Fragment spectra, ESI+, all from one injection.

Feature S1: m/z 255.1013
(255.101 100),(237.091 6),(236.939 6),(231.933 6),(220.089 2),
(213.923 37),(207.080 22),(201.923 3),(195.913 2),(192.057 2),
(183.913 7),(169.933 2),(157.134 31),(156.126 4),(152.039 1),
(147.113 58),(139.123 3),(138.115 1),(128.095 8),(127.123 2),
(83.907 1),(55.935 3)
Likely formula C8H18N2O5S ([M+H]+, ion C8H19N2O5S+). Retention 38 s.
Structure candidates for C8H18N2O5S [M+H]+, most likely first: 0.21 O=S(=O)(O)CC[N+]1([O-])CCN(CCO)CC1 (in silico); 0.79 not listed
Peak formulas, by exact mass: 255.101: C8H19N2O5S+ (precursor); 237.091: C8H17N2O4S+ (H2O lost); 207.080: C7H15N2O3S+ (CH4O2 lost); 157.134: C8H17N2O+ (H2O4S lost); 147.113: C6H15N2O2+; 139.123: C8H15N2+

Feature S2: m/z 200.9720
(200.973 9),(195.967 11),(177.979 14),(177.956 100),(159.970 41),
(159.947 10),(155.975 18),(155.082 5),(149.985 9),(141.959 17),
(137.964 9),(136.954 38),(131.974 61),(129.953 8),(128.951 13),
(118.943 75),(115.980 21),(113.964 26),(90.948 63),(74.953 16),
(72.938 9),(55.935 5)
Reads as inorganic or metal-containing ion. Retention 53 s.

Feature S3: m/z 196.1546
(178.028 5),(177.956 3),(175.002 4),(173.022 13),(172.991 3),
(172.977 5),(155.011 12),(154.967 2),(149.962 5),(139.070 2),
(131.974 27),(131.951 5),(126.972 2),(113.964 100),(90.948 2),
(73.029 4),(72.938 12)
Ion formula probably C8H22NO4+. This spectrum alone may not be enough to confirm it. Some main peaks are unassigned, so the spectrum may be mixed. Retention 57 s.

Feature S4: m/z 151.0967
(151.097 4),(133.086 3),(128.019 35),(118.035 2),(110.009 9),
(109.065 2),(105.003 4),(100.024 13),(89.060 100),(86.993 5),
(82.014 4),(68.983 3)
Likely Triethylene glycol, OCCOCCOCCO (C6H14O4, [M+H]+). Class: Organooxygen compounds. Retention 58 s.
Structure candidates for C6H14O4 [M+H]+, most likely first: 0.80 Triethylene glycol, OCCOCCOCCO; 0.20 not listed
Peak formulas, by exact mass: 151.097: C6H15O4+ (precursor); 89.060: C4H9O2+ (piece *CCOCCO)

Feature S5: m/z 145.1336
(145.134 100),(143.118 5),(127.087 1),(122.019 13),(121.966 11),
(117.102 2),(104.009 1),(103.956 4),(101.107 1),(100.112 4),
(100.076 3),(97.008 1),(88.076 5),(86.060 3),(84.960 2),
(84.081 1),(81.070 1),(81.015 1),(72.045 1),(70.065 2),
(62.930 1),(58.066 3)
Likely formula C7H16N2O ([M+H]+, ion C7H17N2O+). Retention 77 s.

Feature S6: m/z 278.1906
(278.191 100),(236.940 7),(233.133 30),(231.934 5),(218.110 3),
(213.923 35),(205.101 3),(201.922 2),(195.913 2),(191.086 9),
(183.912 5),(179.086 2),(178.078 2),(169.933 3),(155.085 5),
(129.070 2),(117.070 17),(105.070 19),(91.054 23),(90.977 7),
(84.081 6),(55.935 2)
Ion formula C20H24N+; adduct and structure open. Class: Dibenzocycloheptenes. Retention 172 s.
Peak formulas, by exact mass: 278.191: C20H24N+ (precursor); 233.133: C18H17+ (C2H7N lost); 205.101: C16H13+ (C4H11N lost); 191.086: C15H11+ (C5H13N lost); 179.086: C14H11+ (C6H13N lost); 155.085: C12H11+; 129.070: C10H9+; 117.070: C9H9+; 105.070: C8H9+; 91.054: C7H7+; 84.081: C5H10N+

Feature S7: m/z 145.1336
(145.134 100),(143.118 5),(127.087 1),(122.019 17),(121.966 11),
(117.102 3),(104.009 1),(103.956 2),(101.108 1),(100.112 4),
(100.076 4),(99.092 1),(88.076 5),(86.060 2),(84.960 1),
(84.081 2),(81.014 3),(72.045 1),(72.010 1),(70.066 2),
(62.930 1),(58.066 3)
Likely formula C7H16N2O ([M+H]+, ion C7H17N2O+). Retention 254 s.

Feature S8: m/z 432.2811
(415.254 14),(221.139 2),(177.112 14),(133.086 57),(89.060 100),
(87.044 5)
Likely Nonaethylene glycol, OCCOCCOCCOCCOCCOCCOCCOCCOCCO (C18H38O10, [M+NH4]+). Class: Organooxygen compounds. Retention 267 s.
Structure candidates for C18H38O10 [M+NH4]+, most likely first: 0.88 Nonaethylene glycol, OCCOCCOCCOCCOCCOCCOCCOCCOCCO; 0.12 not listed
Peak formulas, by exact mass: 415.254: C18H39O10+ (NH3 lost); 177.112: C8H17O4+ (piece *CCOCCOCCOCCO); 133.086: C6H13O3+ (piece *CCOCCOCCO); 89.060: C4H9O2+ (piece *CCOCCO); 87.044: C4H7O2+

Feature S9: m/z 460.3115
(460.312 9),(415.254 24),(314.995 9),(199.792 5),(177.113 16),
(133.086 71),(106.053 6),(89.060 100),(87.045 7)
[M+NH4]+ of C20H42O10; best candidate, uncertain: PEG-10EO, CCOCCOCCOCCOCCOCCOCCOCCOCCOCCO. Class: Organooxygen compounds. Retention 270 s.
Structure candidates for C20H42O10 [M+NH4]+, most likely first: 0.53 PEG-10EO, CCOCCOCCOCCOCCOCCOCCOCCOCCOCCO; 0.47 not listed
Peak formulas, by exact mass: 460.312: C20H46NO10+ (precursor); 415.254: C18H39O10+ (C2H7N lost); 177.113: C8H17O4+; 133.086: C6H13O3+; 89.060: C4H9O2+; 87.045: C4H7O2+

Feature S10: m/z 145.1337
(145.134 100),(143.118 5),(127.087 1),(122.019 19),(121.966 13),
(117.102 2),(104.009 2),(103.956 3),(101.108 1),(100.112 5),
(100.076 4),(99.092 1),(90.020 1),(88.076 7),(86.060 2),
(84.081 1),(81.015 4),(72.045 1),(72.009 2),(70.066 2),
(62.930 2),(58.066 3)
Likely formula C7H16N2O ([M+H]+, ion C7H17N2O+). Retention 290 s.

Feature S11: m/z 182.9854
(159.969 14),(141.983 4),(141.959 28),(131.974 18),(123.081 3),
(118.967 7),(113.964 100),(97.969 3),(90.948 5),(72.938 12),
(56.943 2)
Reads as inorganic or metal-containing ion. Retention 319 s.

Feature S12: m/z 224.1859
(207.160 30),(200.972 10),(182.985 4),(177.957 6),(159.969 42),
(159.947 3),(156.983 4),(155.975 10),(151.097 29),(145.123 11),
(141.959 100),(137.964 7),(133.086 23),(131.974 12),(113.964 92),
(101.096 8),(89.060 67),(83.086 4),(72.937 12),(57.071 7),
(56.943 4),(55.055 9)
Ion formula C10H26NO4+; adduct and structure open. Some main peaks are unassigned, so the spectrum may be mixed. Retention 337 s.

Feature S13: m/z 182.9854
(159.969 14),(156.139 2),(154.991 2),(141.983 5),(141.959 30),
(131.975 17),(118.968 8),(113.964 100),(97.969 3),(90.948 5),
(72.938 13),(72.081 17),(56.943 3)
Reads as inorganic or metal-containing ion. Retention 361 s.

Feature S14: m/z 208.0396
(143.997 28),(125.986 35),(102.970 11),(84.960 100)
Reads as calcium adduct ion (CaC7H10N3O2+). Retention 407 s.

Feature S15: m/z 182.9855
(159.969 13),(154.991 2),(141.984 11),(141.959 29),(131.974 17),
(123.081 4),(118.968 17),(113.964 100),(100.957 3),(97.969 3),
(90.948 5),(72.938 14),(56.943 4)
Reads as inorganic or metal-containing ion. Retention 411 s.

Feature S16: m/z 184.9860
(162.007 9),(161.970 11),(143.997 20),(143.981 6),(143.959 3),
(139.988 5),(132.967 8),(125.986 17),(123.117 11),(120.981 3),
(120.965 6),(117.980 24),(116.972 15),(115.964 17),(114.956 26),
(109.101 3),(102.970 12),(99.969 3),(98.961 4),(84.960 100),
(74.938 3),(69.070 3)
Reads as inorganic or metal-containing ion. Retention 465 s.

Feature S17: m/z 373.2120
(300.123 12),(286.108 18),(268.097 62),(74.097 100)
Tentative formulas, best first: C21H29N2O4+ (56% of fragment height). Retention 560 s.

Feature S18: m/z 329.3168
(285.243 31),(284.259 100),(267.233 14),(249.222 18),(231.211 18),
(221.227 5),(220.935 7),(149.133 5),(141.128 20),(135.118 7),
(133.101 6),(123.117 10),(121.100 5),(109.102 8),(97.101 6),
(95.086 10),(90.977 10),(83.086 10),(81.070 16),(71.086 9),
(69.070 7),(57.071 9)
Ion formula probably C19H41N2O2+. This spectrum alone may not be enough to confirm it. Retention 662 s.
Peak formulas, by exact mass: 284.259: C17H34NO2+ (C2H7N lost); 221.227: C16H29+; 149.133: C11H17+; 141.128: C9H17O+; 135.118: C10H15+; 133.101: C10H13+; 123.117: C9H15+; 121.100: C9H13+; 109.102: C8H13+; 97.101: C7H13+; 95.086: C7H11+; 83.086: C6H11+; 81.070: C6H9+; 71.086: C5H11+; 69.070: C5H9+; 57.071: C4H9+

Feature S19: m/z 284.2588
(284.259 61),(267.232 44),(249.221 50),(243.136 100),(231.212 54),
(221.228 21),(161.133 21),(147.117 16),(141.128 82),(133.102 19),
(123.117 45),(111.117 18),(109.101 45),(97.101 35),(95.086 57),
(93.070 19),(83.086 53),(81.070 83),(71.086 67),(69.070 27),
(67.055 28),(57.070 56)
Ion formula C17H34NO2+; adduct and structure open. Retention 663 s.
Peak formulas, by exact mass: 284.259: C17H34NO2+ (precursor); 267.232: C17H31O2+ (NH3 lost); 249.221: C17H29O+ (H2O + NH3 lost); 231.212: C17H27+ (2 H2O + NH3 lost); 221.228: C16H29+ (CH5NO2 lost); 147.117: C11H15+; 141.128: C9H17O+; 133.102: C10H13+; 123.117: C9H15+; 111.117: C8H15+; 109.101: C8H13+; 97.101: C7H13+; 95.086: C7H11+; 93.070: C7H9+; 83.086: C6H11+; 81.070: C6H9+; 71.086: C5H11+; 69.070: C5H9+; 67.055: C5H7+; 57.070: C4H9+

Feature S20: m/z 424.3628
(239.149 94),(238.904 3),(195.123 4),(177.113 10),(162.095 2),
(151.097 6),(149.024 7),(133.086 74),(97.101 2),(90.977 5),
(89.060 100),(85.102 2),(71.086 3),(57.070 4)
[M+NH4]+ of C22H46O6; probably Laureth-5, CCCCCCCCCCCCOCCOCCOCCOCCOCCO or a near isomer. Class: Organooxygen compounds. Retention 689 s.
Structure candidates for C22H46O6 [M+NH4]+, most likely first: 0.49 Laureth-5, CCCCCCCCCCCCOCCOCCOCCOCCOCCO; 0.17 CCCCCCCCCCC(C)OCCOCCOCCOCCOCCO; 0.09 CCCCCCCCCC(CC)OCCOCCOCCOCCOCCO; 0.04 CCCCCCCC(CCCC)OCCOCCOCCOCCOCCO; 0.21 not listed
Peak formulas, by exact mass: 239.149: C10H23O6+; 195.123: C8H19O5+; 151.097: C6H15O4+; 57.070: C4H9+

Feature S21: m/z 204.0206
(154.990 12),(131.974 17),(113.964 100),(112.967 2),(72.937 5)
Reads as inorganic or metal-containing ion. Retention 843 s.

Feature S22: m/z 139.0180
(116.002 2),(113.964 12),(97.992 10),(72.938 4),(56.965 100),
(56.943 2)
Reads as inorganic or metal-containing ion. Retention 852 s.

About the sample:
Mass spectrometer: Q Exactive
Preparation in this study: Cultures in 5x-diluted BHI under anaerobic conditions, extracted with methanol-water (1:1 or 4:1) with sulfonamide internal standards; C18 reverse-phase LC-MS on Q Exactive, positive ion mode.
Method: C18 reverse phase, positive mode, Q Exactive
Run type: pooled QC
Data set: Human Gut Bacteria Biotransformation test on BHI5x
